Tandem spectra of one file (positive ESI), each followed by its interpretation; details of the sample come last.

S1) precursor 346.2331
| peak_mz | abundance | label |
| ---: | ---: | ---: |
| 86.0966 | 100.00 | C5H12N+ |
| 187.1442 | 49.54 | C9H19N2O2+ |
| 215.1394 | 39.04 | C10H19N2O3+ |
| 233.1497 | 25.85 | C10H21N2O4+ |
| 142.1228 | 23.32 | C8H16NO+ |
| 74.0604 | 22.40 | C3H8NO+ |
| 132.1020 | 10.96 | C6H14NO2+ |
| 152.1071 | 9.42 | C9H14NO+ |
| 328.2140 | 9.07 |  |
| 70.0655 | 8.25 | C4H8N+ |
| 197.1285 | 8.17 | C10H17N2O2+ |
| 169.1337 | 7.95 | C9H17N2O+ |
| 125.1074 | 6.41 | C7H13N2+ |
| 84.0809 | 5.45 | C5H10N+ |
| 72.0811 | 5.29 | C4H10N+ |
| 87.0998 | 4.63 |  |
| 243.1339 | 3.89 |  |
| 120.0809 | 3.18 |  |
| 129.1023 | 3.07 |  |
| 136.0757 | 2.75 |  |
| 56.0500 | 2.34 |  |
| 184.1083 | 2.28 |  |
What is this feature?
[M+H]+ of C16H31N3O5; a weak lead is Thr-Leu-Ile, CCC(C)C(NC(=O)C(CC(C)C)NC(=O)C(N)C(C)O)C(=O)O or something close to it. Class: Polypeptides. Observed at 139 s.
Chance of each structure for C16H31N3O5 [M+H]+: Thr-Ile-Ile, CCC(C)C(NC(=O)C(NC(=O)C(N)C(C)O)C(C)CC)C(=O)O (0.13); Thr-Ile-Leu, CCC(C)C(NC(=O)C(N)C(C)O)C(=O)NC(CC(C)C)C(=O)O (0.07); Thr-Leu-Ile, CCC(C)C(NC(=O)C(CC(C)C)NC(=O)C(N)C(C)O)C(=O)O (0.05); not listed (0.75)

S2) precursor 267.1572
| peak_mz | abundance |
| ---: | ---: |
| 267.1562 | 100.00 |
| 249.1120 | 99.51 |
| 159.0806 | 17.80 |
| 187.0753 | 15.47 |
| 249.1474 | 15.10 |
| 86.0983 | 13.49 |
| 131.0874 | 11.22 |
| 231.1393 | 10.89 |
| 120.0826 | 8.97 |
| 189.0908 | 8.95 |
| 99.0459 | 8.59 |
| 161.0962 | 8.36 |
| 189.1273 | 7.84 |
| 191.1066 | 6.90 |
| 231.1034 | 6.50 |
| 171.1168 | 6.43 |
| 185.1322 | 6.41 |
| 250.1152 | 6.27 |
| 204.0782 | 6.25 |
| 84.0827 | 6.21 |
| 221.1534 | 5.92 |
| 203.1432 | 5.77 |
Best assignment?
Precursor loses H2O to 249.1474. Observed at 136 s.

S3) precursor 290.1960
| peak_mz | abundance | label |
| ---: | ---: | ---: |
| 118.0863 | 100.00 | C5H12NO2+ |
| 290.1981 | 92.29 | C14H28NO5+ precursor |
| 101.0598 | 83.30 | C5H9O2+ |
| 84.0809 | 32.35 | C5H10N+ |
| 100.0757 | 32.03 | C5H10NO+ |
| 86.0966 | 31.37 | C5H12N+ |
| 160.0970 | 31.01 | C7H14NO3+ |
| 142.0864 | 26.54 | C7H12NO2+ |
| 190.1075 | 21.85 | C8H16NO4+ |
| 130.0864 | 20.41 | C6H12NO2+ |
| 120.0808 | 20.04 | C8H10N+ |
| 112.0758 | 19.96 | C6H10NO+ |
| 254.1754 | 17.79 | C14H24NO3+ (loss of 2 H2O) |
| 72.0811 | 14.17 | C4H10N+ |
| 70.0655 | 10.89 | C4H8N+ |
| 129.1023 | 10.38 |  |
| 55.0548 | 9.68 | C4H7+ |
| 272.1871 | 9.00 | C14H26NO4+ (loss of H2O) |
| 60.0449 | 8.81 | C2H6NO+ |
| 127.0756 | 7.14 | C7H11O2+ |
| 95.0857 | 6.91 | C7H11+ |
| 83.0494 | 6.86 | C5H7O+ |
What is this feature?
Ion C14H28NO5+, likely [M+H]+ of C14H27NO5; structure open. This scan alone may not settle the call. Observed at 130 s.

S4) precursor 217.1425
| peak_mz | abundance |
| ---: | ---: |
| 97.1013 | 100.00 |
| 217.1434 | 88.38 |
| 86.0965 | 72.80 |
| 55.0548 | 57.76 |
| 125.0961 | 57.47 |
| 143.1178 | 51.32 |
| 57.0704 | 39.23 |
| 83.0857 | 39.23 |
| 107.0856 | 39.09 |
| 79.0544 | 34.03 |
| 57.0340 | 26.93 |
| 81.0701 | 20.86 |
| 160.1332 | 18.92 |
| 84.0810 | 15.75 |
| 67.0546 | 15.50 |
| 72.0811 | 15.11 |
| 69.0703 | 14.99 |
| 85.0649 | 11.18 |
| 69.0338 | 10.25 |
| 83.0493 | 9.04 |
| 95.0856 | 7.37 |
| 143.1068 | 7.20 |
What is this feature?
By mass alone: 97.1013 C7H13+, 95.0856 C7H11+, 86.0965 C5H12N+, 84.0810 C5H10N+, 83.0857 C6H11+, 81.0701 C6H9+, 72.0811 C4H10N+, 69.0703 C5H9+, 69.0338 C4H5O+, 67.0546 C5H7+, 57.0704 C4H9+, 57.0340 C3H5O+, 55.0548 C4H7+. Often a marker: 86.0965 (leucine or isoleucine immonium), 84.0810 (lysine or pipecolate immonium); isomers are possible. Observed at 137 s.

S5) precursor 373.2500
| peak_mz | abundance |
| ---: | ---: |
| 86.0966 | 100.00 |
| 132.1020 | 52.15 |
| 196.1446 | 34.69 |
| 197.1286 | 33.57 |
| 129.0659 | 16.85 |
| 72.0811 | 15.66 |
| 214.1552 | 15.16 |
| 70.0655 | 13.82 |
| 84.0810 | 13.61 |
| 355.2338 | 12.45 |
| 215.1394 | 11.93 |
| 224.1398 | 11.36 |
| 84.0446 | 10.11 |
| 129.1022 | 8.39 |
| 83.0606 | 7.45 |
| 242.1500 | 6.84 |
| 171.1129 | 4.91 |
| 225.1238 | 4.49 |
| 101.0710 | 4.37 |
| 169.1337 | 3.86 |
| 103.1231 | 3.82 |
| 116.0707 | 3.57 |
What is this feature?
By mass alone: 129.0659 C5H9N2O2+, 86.0966 C5H12N+, 84.0810 C5H10N+, 84.0446 C4H6NO+, 83.0606 C4H7N2+, 72.0811 C4H10N+, 70.0655 C4H8N+. Often a marker: 86.0966 (leucine or isoleucine immonium); isomers are possible. Observed at 127 s.

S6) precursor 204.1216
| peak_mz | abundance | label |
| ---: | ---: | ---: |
| 123.0805 | 100.00 | C8H11O+ (loss of CH7NO3) |
| 136.0619 | 79.69 |  |
| 187.0966 | 74.61 | C9H15O4+ (loss of NH3) |
| 120.0809 | 46.73 |  |
| 84.0809 | 43.33 |  |
| 141.0910 | 39.31 | C8H13O2+ (loss of CH5NO2) |
| 129.1387 | 38.18 |  |
| 86.0966 | 32.74 |  |
| 169.0862 | 30.91 | C9H13O3+ (loss of H2O + NH3) |
| 112.1121 | 30.30 |  |
| 151.0756 | 29.42 | C9H11O2+ (loss of 2 H2O + NH3) |
| 129.1023 | 28.42 |  |
| 95.0856 | 20.90 | C7H11+ |
| 81.0701 | 20.08 | C6H9+ |
| 204.1245 | 17.97 | C9H18NO4+ precursor |
| 148.0619 | 17.91 |  |
| 69.0703 | 16.46 | C5H9+ |
| 72.0811 | 11.77 |  |
| 69.0339 | 10.36 | C4H5O+ |
| 105.0700 | 8.37 | C8H9+ (loss of CH9NO4) |
| 79.0545 | 7.51 | C6H7+ |
| 71.0495 | 7.40 | C4H7O+ |
Identity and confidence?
Best ion formula, uncertain: C9H18NO4+. This scan alone may not settle the call. Observed at 126 s.

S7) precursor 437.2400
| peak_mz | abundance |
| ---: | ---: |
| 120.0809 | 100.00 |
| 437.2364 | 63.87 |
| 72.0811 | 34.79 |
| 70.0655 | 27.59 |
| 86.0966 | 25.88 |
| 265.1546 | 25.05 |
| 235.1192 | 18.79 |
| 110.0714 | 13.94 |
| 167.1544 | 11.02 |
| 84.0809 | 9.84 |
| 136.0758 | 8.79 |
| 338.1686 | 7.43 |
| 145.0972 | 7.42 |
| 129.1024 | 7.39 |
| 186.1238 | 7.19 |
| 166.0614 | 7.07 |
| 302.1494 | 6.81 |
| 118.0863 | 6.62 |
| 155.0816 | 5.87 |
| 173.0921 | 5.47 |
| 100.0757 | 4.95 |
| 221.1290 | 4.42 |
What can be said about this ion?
By mass alone: 173.0921 C7H13N2O3+, 167.1544 C10H19N2+, 145.0972 C6H13N2O2+, 120.0809 C8H10N+, 118.0863 C5H12NO2+, 86.0966 C5H12N+, 84.0809 C5H10N+, 72.0811 C4H10N+, 70.0655 C4H8N+. Often a marker: 120.0809 (phenylalanine immonium), 86.0966 (leucine or isoleucine immonium), 70.0655 (proline immonium); isomers are possible. Formula candidates: C21H33N4O6+ (score 0.08, explains 96%). Observed at 128 s.

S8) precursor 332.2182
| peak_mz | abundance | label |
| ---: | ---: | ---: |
| 173.1285 | 100.00 | C8H17N2O2+ |
| 86.0965 | 36.13 | C5H12N+ |
| 201.1232 | 18.74 | C9H17N2O3+ |
| 87.0554 | 7.60 | C3H7N2O+ |
| 128.1069 | 6.59 | C7H14NO+ |
| 60.0448 | 5.63 | C2H6NO+ |
| 132.1019 | 4.34 | C6H14NO2+ |
| 174.1321 | 2.23 |  |
| 105.0658 | 2.12 |  |
Which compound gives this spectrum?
[M+H]+ of C15H29N3O5; a weak lead is Ser-Ile-Leu, CCC(C)C(NC(=O)C(N)CO)C(=O)NC(CC(C)C)C(=O)O or something close to it. Class: Carboxylic acids and derivatives. Observed at 131 s.
Chance of each structure for C15H29N3O5 [M+H]+: Ser-Ile-Ile, CCC(C)C(NC(=O)C(NC(=O)C(N)CO)C(C)CC)C(=O)O (0.16); Ser-Ile-Leu, CCC(C)C(NC(=O)C(N)CO)C(=O)NC(CC(C)C)C(=O)O (0.10); Ser-Leu-Leu, CC(C)CC(NC(=O)C(CC(C)C)NC(=O)C(N)CO)C(=O)O (0.04); Ser-Leu-Ile, CCC(C)C(NC(=O)C(CC(C)C)NC(=O)C(N)CO)C(=O)O (0.04); not listed (0.66)

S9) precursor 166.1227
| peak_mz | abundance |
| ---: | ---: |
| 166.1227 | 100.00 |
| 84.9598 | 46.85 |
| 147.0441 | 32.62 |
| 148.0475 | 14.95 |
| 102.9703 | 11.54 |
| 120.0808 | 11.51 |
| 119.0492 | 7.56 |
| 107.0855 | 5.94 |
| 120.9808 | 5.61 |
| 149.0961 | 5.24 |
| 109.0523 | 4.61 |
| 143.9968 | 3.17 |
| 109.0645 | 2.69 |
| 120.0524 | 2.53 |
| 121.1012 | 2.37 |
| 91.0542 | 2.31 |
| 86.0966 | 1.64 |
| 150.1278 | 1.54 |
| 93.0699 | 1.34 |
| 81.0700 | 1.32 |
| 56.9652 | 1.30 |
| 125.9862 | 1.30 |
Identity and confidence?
Ion formula C10H16NO+; adduct and structure open. Observed at 135 s.

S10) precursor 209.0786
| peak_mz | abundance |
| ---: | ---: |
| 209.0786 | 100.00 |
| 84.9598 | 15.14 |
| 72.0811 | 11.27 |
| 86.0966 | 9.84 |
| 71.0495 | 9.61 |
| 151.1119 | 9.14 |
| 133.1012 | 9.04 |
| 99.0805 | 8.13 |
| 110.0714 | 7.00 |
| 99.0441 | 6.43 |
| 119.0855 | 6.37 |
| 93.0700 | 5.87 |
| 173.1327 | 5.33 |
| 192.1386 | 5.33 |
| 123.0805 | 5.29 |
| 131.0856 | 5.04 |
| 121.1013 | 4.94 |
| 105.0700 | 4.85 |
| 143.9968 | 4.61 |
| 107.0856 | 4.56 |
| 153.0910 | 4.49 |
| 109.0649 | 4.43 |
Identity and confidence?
By mass alone: 107.0856 C8H11+, 93.0700 C7H9+, 72.0811 C4H10N+, 71.0495 C4H7O+. Observed at 126 s.

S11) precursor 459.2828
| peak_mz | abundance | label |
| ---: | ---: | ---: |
| 86.0966 | 100.00 | C5H12N+ |
| 72.0811 | 83.69 | C4H10N+ |
| 229.1184 | 62.21 | C10H17N2O4+ |
| 201.1234 | 45.90 | C9H17N2O3+ |
| 231.1705 | 44.78 | C11H23N2O3+ |
| 102.0550 | 12.71 | C4H8NO2+ |
| 70.0655 | 12.31 | C4H8N+ |
| 118.0863 | 10.95 | C5H12NO2+ |
| 215.1391 | 8.46 | C10H19N2O3+ |
| 342.2027 | 7.68 | C16H28N3O5+ |
| 84.0809 | 6.31 | C5H10N+ |
| 183.1130 | 6.09 | C9H15N2O2+ |
| 129.1022 | 5.54 | C6H13N2O+ |
| 136.0757 | 5.36 | C8H10NO+ |
| 185.1649 | 4.63 | C10H21N2O+ |
| 197.1287 | 4.35 | C10H17N2O2+ |
| 84.0445 | 3.85 |  |
| 132.1019 | 3.56 |  |
| 120.0809 | 3.50 |  |
| 311.1712 | 3.01 |  |
| 243.1337 | 2.69 |  |
| 87.0998 | 2.66 |  |
Identity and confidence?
Best ion formula, uncertain: C21H39N4O7+. Observed at 138 s.

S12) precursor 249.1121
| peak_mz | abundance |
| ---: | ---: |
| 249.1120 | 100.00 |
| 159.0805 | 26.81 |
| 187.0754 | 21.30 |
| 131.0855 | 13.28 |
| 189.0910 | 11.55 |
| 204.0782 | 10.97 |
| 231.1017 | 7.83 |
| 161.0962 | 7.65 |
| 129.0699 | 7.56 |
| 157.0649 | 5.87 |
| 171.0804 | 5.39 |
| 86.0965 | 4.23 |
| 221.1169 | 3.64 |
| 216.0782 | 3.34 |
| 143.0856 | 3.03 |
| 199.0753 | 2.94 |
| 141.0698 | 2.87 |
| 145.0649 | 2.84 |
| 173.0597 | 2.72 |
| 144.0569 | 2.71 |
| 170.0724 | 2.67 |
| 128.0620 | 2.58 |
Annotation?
Precursor loses H2O to 231.1017, CO to 221.1169, C2H4O2 to 189.0910. By mass alone: 143.0856 C11H11+, 141.0698 C11H9+, 131.0855 C10H11+, 129.0699 C10H9+, 86.0965 C5H12N+. Often a marker: 86.0965 (leucine or isoleucine immonium); isomers are possible. Observed at 136 s.

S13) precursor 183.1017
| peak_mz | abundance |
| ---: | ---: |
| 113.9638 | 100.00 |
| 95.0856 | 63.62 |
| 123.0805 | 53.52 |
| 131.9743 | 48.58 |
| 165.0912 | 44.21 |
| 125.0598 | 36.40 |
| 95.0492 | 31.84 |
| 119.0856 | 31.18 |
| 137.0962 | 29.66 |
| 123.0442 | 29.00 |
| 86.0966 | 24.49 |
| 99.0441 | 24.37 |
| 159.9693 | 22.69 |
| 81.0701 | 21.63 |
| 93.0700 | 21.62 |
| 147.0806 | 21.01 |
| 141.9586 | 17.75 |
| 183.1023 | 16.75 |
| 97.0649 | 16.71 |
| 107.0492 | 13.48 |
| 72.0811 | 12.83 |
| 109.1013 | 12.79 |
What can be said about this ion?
Precursor loses H2O to 165.0912, CH2O2 to 137.0962, C2H4O2 to 123.0805, CH2O2 + H2O to 119.0856. By mass alone: 119.0856 C9H11+, 109.1013 C8H13+, 95.0856 C7H11+, 93.0700 C7H9+, 81.0701 C6H9+, 72.0811 C4H10N+. Observed at 132 s.

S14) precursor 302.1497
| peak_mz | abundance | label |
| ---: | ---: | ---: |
| 159.0918 | 100.00 | C10H11N2+ |
| 285.1230 | 46.02 | C16H17N2O3+ (loss of NH3) |
| 86.0965 | 41.50 | C5H12N+ |
| 187.1077 | 39.92 | C8H15N2O3+ |
| 70.0655 | 34.30 | C4H8N+ |
| 143.1180 | 31.88 | C7H15N2O+ |
| 170.0601 | 27.27 | C11H8NO+ |
| 116.0706 | 23.43 | C5H10NO2+ |
| 84.0809 | 23.17 | C5H10N+ |
| 132.0808 | 22.28 | C9H10N+ |
| 114.0550 | 21.88 | C5H8NO2+ |
| 114.0914 | 21.61 | C6H12NO+ |
| 144.0808 | 15.92 | C10H10N+ |
| 130.0652 | 12.25 | C9H8N+ |
| 112.0757 | 11.17 | C6H10NO+ |
| 72.0811 | 7.78 | C4H10N+ |
| 172.0757 | 6.54 | C11H10NO+ |
| 128.0706 | 6.49 | C6H10NO2+ |
| 171.1128 | 6.47 | C8H15N2O2+ |
| 157.1338 | 6.10 |  |
| 132.1017 | 5.80 | C6H14NO2+ |
| 302.1486 | 5.74 | C16H20N3O3+ precursor |
Which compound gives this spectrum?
[M+H]+ of C16H19N3O3; probably trp-pro, NC(Cc1c[nH]c2ccccc12)C(=O)N1CCCC1C(=O)O or a near isomer. Class: Carboxylic acids and derivatives. Observed at 128 s.
Chance of each structure for C16H19N3O3 [M+H]+: trp-pro, NC(Cc1c[nH]c2ccccc12)C(=O)N1CCCC1C(=O)O (0.78); not listed (0.22)

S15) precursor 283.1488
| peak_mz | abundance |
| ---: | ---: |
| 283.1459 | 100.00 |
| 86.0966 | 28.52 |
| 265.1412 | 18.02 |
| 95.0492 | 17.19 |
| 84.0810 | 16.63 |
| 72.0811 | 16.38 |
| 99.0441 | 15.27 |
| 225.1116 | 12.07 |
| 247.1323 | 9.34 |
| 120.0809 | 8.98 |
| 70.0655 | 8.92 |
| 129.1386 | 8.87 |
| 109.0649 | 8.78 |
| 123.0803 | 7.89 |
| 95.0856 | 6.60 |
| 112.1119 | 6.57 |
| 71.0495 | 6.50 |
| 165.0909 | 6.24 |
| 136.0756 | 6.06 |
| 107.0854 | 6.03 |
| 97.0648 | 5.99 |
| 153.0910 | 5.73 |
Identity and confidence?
Formula candidates: C10H23N2O7+ (score 0.76, explains 86%). If right, neutral C10H22N2O7, [M+H]+. If C10H23N2O7+: assigned ions: 265.1412 C10H21N2O6+, 153.0910 C9H13O2+, 136.0756 C8H10NO+, 129.1386 C7H17N2+, 123.0803 C8H11O+, 120.0809 C8H10N+, 112.1119 C7H14N+, 109.0649 C7H9O+, 107.0854 C8H11+, 99.0441 C5H7O2+, 97.0648 C6H9O+, 95.0856 C7H11+, 95.0492 C6H7O+, 86.0966 C5H12N+, 84.0810 C5H10N+, 72.0811 C4H10N+, 71.0495 C4H7O+, 70.0655 C4H8N+. Observed at 139 s.

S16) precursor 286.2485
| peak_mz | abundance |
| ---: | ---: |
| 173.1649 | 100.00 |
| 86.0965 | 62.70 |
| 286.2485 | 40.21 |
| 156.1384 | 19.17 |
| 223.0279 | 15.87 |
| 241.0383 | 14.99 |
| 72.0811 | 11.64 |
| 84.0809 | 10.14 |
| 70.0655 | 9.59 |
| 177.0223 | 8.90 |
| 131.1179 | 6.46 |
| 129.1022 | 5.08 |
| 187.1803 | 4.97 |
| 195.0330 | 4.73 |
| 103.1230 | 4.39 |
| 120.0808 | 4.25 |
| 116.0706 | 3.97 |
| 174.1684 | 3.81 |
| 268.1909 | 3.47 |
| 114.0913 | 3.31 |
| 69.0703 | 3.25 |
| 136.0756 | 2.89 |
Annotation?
By mass alone: 86.0965 C5H12N+, 84.0809 C5H10N+, 72.0811 C4H10N+, 70.0655 C4H8N+. Often a marker: 86.0965 (leucine or isoleucine immonium); isomers are possible. Formula candidates: C15H32N3O2+ (score 0.16, explains 74%). Observed at 130 s.

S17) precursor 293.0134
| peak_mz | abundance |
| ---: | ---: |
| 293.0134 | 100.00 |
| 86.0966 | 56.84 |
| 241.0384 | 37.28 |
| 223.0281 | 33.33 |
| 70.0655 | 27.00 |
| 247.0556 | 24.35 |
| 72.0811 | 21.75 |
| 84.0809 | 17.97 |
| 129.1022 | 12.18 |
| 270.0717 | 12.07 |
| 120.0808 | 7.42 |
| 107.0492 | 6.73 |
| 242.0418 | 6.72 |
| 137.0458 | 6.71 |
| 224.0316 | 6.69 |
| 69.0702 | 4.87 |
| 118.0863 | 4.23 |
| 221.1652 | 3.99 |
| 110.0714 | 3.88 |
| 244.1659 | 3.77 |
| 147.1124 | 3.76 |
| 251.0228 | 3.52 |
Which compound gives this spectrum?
Ion formula C9H10N4NaO2S2+; adduct and structure open. This ion alone may not settle the call. Observed at 128 s.

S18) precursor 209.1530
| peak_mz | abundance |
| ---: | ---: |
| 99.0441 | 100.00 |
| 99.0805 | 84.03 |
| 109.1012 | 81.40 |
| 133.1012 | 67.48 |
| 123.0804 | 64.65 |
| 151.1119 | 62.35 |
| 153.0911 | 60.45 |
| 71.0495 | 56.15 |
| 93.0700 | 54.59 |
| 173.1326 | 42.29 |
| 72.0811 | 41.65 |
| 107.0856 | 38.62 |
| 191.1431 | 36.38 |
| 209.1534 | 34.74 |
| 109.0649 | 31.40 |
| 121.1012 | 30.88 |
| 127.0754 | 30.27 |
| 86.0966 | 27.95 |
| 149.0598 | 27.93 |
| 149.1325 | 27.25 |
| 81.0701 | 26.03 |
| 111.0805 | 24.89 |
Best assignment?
Precursor loses H2O to 191.1431, 2 H2O to 173.1326, C4H8 to 153.0911, C2H4O2 to 149.1325. By mass alone: 149.1325 C11H17+, 133.1012 C10H13+, 109.1012 C8H13+, 107.0856 C8H11+, 93.0700 C7H9+, 86.0966 C5H12N+, 81.0701 C6H9+, 72.0811 C4H10N+, 71.0495 C4H7O+. Often a marker: 86.0966 (leucine or isoleucine immonium); isomers are possible. Observed at 130 s.

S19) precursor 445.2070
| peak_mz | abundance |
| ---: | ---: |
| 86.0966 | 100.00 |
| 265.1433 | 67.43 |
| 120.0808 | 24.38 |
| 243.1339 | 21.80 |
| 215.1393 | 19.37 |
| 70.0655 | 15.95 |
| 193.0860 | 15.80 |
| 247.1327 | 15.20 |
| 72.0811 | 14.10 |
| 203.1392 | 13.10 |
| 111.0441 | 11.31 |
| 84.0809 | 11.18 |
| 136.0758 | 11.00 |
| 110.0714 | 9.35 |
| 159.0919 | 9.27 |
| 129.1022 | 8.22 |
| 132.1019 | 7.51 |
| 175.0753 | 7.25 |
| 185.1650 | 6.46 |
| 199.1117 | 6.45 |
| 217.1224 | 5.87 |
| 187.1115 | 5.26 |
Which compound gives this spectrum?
Precursor loses C6H12O6 to 265.1433. By mass alone: 159.0919 C10H11N2+, 120.0808 C8H10N+, 86.0966 C5H12N+, 84.0809 C5H10N+, 72.0811 C4H10N+, 70.0655 C4H8N+. Often a marker: 120.0808 (phenylalanine immonium), 86.0966 (leucine or isoleucine immonium), 70.0655 (proline immonium); isomers are possible. Observed at 127 s.

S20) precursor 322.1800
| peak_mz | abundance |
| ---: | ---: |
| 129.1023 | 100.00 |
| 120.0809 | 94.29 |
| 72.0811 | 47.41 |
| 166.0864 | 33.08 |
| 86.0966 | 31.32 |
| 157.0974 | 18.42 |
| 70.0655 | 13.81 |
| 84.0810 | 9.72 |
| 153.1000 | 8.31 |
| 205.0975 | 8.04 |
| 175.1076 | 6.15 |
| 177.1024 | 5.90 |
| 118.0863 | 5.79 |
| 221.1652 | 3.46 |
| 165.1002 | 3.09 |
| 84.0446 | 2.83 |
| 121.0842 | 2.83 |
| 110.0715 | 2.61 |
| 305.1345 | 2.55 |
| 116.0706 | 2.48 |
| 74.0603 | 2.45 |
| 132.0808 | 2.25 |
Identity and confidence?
By mass alone: 120.0809 C8H10N+, 118.0863 C5H12NO2+, 86.0966 C5H12N+, 84.0810 C5H10N+, 72.0811 C4H10N+, 70.0655 C4H8N+. Often a marker: 120.0809 (phenylalanine immonium), 86.0966 (leucine or isoleucine immonium); isomers are possible. Formula candidates: C13H28N3O4S+ (score 0.09, explains 90%). Observed at 128 s.

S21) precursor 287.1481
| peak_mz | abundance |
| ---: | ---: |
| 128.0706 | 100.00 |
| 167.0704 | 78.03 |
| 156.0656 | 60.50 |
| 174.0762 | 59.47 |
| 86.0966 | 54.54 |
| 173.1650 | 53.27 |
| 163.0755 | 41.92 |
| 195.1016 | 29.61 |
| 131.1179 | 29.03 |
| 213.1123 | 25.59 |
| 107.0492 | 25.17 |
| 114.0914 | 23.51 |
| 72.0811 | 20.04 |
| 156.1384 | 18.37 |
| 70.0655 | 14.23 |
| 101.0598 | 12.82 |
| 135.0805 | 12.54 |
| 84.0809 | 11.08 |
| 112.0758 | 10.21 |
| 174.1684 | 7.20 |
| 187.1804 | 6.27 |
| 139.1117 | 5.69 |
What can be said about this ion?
By mass alone: 86.0966 C5H12N+, 84.0809 C5H10N+, 72.0811 C4H10N+, 70.0655 C4H8N+. Often a marker: 86.0966 (leucine or isoleucine immonium); isomers are possible. Observed at 135 s.

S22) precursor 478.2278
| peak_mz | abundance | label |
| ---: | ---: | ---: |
| 115.0390 | 100.00 | C5H7O3+ |
| 107.0492 | 75.39 | C7H7O+ |
| 133.0496 | 74.85 | C5H9O4+ |
| 97.0285 | 58.64 | C5H5O2+ |
| 87.0441 | 41.43 | C4H7O2+ |
| 149.0962 | 38.06 | C10H13O+ |
| 149.0598 | 35.28 | C9H9O2+ |
| 69.0339 | 32.76 | C4H5O+ |
| 85.0285 | 32.54 | C4H5O2+ |
| 173.0961 | 16.04 | C12H13O+ |
| 150.0760 | 14.38 | C5H12NO4+ |
| 145.0496 | 13.96 | C6H9O4+ |
| 191.1066 | 12.90 | C12H15O2+ |
| 70.0655 | 11.12 |  |
| 203.0702 | 11.11 | C12H11O3+ |
| 173.0598 | 10.13 | C11H9O2+ |
| 215.1067 | 10.13 | C14H15O2+ |
| 245.1170 | 9.63 | C15H17O3+ |
| 127.0390 | 9.59 | C6H7O3+ |
| 86.0965 | 8.22 |  |
| 185.0961 | 7.04 | C13H13O+ |
| 131.0492 | 6.92 | C9H7O+ |
Which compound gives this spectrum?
[M+NH4]+ of C21H32O11; a weak lead is CC(CCc1ccc(O)cc1)OC1OC(COC2OCC(O)(CO)C2O)C(O)C(O)C1O or something close to it. Class: Fatty Acyls. Observed at 129 s.
Chance of each structure for C21H32O11 [M+NH4]+: CC(CCc1ccc(O)cc1)OC1OC(COC2OCC(O)(CO)C2O)C(O)C(O)C1O (0.62); CC(CCc1ccc(O)cc1)OC1OC(COC2OC(CO)C(O)C2O)C(O)C(O)C1O (0.06); CC(CCc1ccc(O)cc1)OC1OC(COC2OCC(O)C(O)C2O)C(O)C(O)C1O (0.03); not listed (0.29)

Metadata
Species: Homo sapiens
Acquired on: Q Exactive
Study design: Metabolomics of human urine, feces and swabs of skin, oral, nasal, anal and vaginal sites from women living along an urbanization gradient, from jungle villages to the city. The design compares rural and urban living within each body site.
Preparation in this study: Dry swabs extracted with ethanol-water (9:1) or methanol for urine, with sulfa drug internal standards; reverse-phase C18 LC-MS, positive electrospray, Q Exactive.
Extract: ethanol-water (9:1)
Method: C18 positive ESI, Q Exactive
Clinical group: healthy
Material: feces
Title: Amerindians UrbanizationGradient
